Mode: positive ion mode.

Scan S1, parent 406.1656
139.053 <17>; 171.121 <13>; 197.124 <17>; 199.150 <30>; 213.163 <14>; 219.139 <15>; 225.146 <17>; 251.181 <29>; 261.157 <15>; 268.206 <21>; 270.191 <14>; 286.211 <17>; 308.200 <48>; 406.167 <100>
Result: Tentative formulas, best first: C21H28NO5S+ 0.11. tR 2.4 min.

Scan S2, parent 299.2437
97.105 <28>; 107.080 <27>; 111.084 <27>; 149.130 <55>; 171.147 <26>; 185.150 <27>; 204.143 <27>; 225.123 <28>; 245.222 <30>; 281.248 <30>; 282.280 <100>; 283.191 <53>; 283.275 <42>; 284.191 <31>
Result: Small ions: 107.080 C3H11N2O2+. tR 5.6 min.

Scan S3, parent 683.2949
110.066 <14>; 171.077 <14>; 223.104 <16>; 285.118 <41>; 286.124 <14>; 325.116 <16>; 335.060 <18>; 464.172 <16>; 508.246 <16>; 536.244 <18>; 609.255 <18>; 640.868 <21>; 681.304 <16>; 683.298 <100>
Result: Not annotated. tR 1.9 min.

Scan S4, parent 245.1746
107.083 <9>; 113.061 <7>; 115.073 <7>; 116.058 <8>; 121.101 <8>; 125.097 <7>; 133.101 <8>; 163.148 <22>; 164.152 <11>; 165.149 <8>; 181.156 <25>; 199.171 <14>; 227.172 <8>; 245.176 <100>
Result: Best ion formula, uncertain: C13H25O4+. tR 4.6 min.

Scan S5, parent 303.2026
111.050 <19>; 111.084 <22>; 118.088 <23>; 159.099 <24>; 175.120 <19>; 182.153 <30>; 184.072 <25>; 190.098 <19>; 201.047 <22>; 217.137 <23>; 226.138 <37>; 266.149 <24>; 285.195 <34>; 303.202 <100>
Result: Small ions: 118.088 C5H12NO2+. tR 1.8 min.

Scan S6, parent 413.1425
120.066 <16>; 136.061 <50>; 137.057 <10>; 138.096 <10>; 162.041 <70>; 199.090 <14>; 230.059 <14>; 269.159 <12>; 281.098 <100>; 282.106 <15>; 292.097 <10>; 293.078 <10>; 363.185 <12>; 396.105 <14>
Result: [M+H]+ of C15H20N6O8; best candidate, uncertain: N6-Threonylcarbamoyladenosine, CC(O)C(NC(=O)Nc1ncnc2c1ncn2C1OC(CO)C(O)C1O)C(=O)O. Class: Purine nucleosides. tR 2.1 min.
Candidates for C15H20N6O8 [M+H]+, with the chance of each: 52% N6-Threonylcarbamoyladenosine, CC(O)C(NC(=O)Nc1ncnc2c1ncn2C1OC(CO)C(O)C1O)C(=O)O; 7% CC(O)C(NC(=O)Nc1ncnc2c1ncn2C1(O)COC(CO)C1O)C(=O)O; 5% CC(O)C(NC(=O)Nc1ncnc2c1ncn2C1(CO)OCC(O)C1O)C(=O)O; 36% none of these
Assigned peaks: 120.066: C4H10NO3+; 269.159: C12H21N4O3+

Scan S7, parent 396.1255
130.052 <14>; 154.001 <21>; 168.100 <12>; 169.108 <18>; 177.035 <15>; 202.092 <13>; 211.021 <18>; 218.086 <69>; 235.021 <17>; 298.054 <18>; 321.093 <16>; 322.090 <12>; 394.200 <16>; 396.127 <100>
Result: Losses from the precursor: C2H5NO2 to 321.093. tR 2.4 min.

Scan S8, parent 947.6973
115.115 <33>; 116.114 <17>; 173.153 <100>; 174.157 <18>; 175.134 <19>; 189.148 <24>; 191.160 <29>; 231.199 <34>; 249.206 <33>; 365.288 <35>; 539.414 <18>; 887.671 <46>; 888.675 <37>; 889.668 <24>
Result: Losses from the precursor: C2H4O2 to 887.671. tR 7.8 min.

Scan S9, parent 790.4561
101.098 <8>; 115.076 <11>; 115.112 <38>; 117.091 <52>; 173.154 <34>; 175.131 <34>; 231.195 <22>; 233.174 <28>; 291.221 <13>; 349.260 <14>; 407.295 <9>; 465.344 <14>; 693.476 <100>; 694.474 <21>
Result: Unknown. tR 6.4 min.

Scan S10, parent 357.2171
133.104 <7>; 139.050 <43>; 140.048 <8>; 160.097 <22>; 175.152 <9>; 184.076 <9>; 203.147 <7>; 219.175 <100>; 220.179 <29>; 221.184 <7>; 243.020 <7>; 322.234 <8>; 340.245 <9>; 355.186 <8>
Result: Tentative formulas, best first: C21H29N2O3+ 0.33. tR 4.5 min.

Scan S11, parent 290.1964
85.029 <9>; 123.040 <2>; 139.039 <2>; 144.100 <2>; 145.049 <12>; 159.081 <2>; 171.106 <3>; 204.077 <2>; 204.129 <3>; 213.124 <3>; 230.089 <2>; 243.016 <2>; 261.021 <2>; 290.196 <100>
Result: Small ions: 85.029 C4H5O2+. tR 2.1 min.

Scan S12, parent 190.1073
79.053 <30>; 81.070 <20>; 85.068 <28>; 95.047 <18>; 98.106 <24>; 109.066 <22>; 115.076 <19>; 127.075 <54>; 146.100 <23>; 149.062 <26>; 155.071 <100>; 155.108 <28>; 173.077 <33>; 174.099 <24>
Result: The ion is C8H16NO4+. tR 2.6 min.

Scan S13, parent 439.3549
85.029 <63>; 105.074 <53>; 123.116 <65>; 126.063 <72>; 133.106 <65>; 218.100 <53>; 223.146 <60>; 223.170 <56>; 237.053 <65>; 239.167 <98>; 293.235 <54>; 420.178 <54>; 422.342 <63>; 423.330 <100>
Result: Best ion formula, uncertain: C30H47O2+. Much of the strong signal is not assigned to this ion. tR 5.8 min.

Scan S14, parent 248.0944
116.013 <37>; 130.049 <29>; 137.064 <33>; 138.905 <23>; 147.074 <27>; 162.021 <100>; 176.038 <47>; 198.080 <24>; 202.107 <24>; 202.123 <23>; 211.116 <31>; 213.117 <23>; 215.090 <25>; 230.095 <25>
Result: Best ion formula, uncertain: C10H18NO4S+. This ion alone may not settle the call. tR 1.0 min.
Assigned peaks: 130.049: C5H8NO3+; 137.064: C5H13O2S+; 162.021: C5H8NO3S+ (C5H10O lost); 176.038: C6H10NO3S+ (C4H8O lost); 198.080: C6H16NO4S+ (C4H2 lost); 202.107: C9H16NO4+ (CH2S lost)

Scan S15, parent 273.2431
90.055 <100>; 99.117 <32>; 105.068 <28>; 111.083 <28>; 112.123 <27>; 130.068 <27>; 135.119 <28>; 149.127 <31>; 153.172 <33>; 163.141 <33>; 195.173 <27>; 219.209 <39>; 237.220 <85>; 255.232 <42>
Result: Best ion formula, uncertain: C16H33O3+. Much of the strong signal is not assigned to this ion. tR 5.7 min.

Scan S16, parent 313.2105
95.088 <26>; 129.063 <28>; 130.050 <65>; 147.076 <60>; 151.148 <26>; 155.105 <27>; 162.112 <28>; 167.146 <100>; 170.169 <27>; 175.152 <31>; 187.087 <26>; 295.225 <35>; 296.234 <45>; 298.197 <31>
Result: The ion is C16H29N2O4+. This scan alone may not settle the call. Much of the strong signal is not assigned to this ion. tR 4.5 min.

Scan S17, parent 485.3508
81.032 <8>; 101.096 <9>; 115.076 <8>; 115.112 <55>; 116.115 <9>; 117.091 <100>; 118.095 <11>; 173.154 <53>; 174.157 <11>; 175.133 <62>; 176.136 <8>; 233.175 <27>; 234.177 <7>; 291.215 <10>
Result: Best ion formula, uncertain: C23H50NO9+. The selected precursor is its M+1 isotope peak. tR 8.0 min.

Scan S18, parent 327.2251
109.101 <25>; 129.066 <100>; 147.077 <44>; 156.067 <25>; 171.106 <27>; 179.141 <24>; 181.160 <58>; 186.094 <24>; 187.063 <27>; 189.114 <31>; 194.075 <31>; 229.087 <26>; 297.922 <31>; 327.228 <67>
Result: Best ion formula, uncertain: C17H31N2O4+. This scan alone may not settle the call. tR 4.7 min.
Assigned peaks: 109.101: C8H13+; 129.066: C5H9N2O2+; 147.077: C5H11N2O3+; 156.067: C7H10NO3+; 179.141: C7H19N2O3+; 181.160: C12H21O+; 189.114: C9H17O4+; 327.228: precursor

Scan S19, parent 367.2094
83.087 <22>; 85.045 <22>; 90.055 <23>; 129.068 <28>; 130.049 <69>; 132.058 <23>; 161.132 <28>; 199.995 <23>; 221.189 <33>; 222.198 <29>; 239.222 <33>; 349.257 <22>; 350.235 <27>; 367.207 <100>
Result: Small ions: 90.055 C3H8NO2+, 83.087 C6H11+. tR 5.5 min.

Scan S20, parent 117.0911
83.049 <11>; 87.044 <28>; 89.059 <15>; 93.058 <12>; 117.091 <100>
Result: Likely formula C6H12O2 ([M+H]+, ion C6H13O2+). tR 3.4 min.
Candidates for C6H12O2 [M+H]+, with the chance of each: 30% ethyl butanoate, CCCC(=O)OCC; 7% Ethyl isobutyrate, CCOC(=O)C(C)C; 7% 1-hydroperoxyhex-2-ene, CCCC=CCOO; 56% none of these
Assigned peaks: 83.049: C5H7O+ (CH6O lost); 87.044: C4H7O2+ (C2H6 lost); 89.059: C4H9O2+ (C2H4 lost); 117.091: precursor

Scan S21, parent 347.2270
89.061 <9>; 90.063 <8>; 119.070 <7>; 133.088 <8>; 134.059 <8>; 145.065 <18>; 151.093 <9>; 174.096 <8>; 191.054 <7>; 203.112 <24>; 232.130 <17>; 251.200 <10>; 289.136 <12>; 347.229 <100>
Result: Small ions: 89.061 C4H9O2+. tR 6.9 min.

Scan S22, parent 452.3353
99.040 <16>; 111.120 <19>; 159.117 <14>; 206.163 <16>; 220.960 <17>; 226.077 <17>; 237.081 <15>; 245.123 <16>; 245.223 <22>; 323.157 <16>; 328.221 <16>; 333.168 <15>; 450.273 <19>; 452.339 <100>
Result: Best ion formula, uncertain: C26H46NO5+. This scan alone may not settle the call. Much of the strong signal is not assigned to this ion. tR 5.3 min.

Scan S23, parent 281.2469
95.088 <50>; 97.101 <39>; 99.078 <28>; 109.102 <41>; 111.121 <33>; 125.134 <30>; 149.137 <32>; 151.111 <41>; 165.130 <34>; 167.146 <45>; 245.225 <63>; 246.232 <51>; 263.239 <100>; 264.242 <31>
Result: The ion is C18H33O2+. Much of the strong signal is not assigned to this ion. tR 6.0 min.

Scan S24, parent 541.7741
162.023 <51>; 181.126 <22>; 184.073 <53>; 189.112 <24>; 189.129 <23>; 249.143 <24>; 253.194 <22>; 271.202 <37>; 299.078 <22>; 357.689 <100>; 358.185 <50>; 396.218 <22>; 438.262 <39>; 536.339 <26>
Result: Not annotated. tR 3.9 min.

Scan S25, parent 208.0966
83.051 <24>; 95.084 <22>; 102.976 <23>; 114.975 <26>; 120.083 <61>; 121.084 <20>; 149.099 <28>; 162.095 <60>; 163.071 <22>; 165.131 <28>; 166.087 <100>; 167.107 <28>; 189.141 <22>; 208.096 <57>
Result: Likely formula C11H13NO3 ([M+H]+, ion C11H14NO3+). Much of the strong signal is not assigned to this ion. tR 2.7 min.

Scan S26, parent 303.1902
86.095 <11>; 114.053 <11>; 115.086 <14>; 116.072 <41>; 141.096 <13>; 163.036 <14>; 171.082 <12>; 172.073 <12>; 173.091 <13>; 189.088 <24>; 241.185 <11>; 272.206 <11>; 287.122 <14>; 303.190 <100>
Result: Tentative formulas, best first: C14H27N2O5+ 0.69. The first would be C14H26N2O5 as [M+H]+. Assuming C14H27N2O5+: fragment formulas: 189.088 C7H13N2O4+, 173.091 C7H13N2O3+, 171.082 C12H11O+, 163.036 C4H7N2O5+, 116.072 C5H10NO2+, 115.086 C5H11N2O+, 114.053 C5H8NO2+, 86.095 C5H12N+. tR 1.6 min.

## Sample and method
Organism: Homo sapiens
Instrument: maXis
Preparation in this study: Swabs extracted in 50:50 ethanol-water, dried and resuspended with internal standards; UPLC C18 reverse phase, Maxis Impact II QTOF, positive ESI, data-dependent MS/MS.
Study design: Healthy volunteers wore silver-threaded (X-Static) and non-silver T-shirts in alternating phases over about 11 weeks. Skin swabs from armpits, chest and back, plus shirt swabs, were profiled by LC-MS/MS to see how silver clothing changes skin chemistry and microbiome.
This injection: method: reverse phase C18, positive ESI, Maxis Impact II; clinical group: healthy; material: skin swab, armpit; time: Week 9
Title: Lululemon clothes study
Repository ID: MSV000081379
